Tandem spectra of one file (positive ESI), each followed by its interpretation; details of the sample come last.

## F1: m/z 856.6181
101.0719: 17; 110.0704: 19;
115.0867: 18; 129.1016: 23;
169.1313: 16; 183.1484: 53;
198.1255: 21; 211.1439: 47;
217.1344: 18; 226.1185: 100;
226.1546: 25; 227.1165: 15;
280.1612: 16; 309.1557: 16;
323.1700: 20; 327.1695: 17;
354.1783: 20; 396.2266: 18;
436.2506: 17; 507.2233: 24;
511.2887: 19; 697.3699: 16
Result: Low-mass fragments fit 115.0867 C5H11N2O+, 101.0719 C4H9N2O+. Elutes at 303 s.

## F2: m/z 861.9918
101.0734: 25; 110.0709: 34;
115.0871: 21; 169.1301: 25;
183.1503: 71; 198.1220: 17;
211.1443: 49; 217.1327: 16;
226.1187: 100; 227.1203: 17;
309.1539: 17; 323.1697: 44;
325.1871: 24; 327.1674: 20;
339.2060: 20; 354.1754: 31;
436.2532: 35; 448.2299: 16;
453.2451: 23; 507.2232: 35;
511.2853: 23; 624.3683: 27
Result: Low-mass fragments fit 115.0871 C5H11N2O+, 110.0709 C5H8N3+. Commonly read as 110.0709 (histidine immonium), though other structures fit. Elutes at 302 s.

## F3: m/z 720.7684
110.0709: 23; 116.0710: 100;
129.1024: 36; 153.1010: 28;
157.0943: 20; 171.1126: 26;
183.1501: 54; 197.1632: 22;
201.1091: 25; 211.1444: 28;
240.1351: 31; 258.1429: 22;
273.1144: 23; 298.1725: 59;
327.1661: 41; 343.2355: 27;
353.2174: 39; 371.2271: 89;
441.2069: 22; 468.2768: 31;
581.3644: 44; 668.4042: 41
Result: Low-mass fragments fit 129.1024 C6H13N2O+, 116.0710 C5H10NO2+, 110.0709 C5H8N3+. Commonly read as 110.0709 (histidine immonium), though other structures fit. Elutes at 203 s.

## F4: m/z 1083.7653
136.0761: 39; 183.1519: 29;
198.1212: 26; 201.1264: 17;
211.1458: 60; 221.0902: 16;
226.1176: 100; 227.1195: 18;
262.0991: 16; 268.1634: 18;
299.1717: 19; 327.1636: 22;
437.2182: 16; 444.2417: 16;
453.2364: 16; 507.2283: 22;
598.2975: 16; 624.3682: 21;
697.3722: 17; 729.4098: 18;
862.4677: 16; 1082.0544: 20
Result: Low-mass fragments fit 136.0761 C8H10NO+. Commonly read as 136.0761 (tyrosine immonium), though other structures fit. Elutes at 304 s.

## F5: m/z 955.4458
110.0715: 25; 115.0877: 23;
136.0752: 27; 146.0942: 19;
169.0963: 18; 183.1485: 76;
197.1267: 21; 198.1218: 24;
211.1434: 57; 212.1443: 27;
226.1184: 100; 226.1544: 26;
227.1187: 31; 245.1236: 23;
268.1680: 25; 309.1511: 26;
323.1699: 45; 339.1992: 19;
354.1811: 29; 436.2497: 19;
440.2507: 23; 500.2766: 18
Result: Low-mass fragments fit 110.0715 C5H8N3+. Commonly read as 110.0715 (histidine immonium), though other structures fit. Elutes at 303 s.

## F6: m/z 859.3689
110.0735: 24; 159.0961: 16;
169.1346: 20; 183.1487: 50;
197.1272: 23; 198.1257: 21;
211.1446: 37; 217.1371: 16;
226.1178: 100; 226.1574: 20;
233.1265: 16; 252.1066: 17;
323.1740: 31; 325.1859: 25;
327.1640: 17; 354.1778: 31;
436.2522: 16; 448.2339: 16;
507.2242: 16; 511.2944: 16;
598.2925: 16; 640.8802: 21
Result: Low-mass fragments fit 169.1346 C9H17N2O+. Elutes at 307 s.

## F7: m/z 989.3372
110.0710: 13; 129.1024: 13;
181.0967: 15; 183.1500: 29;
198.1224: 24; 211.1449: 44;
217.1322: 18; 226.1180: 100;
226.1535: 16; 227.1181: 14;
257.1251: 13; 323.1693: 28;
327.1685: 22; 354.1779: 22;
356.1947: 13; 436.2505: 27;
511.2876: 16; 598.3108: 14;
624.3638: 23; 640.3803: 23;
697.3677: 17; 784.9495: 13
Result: Low-mass fragments fit 129.1024 C6H13N2O+, 110.0710 C5H8N3+. Elutes at 302 s.

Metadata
Organism or sample type: Homo sapiens
MS platform: maXis
Material: breast milk
Clinical group: healthy
Method: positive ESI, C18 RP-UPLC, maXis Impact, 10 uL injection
Extract: methanol-water (4:1)
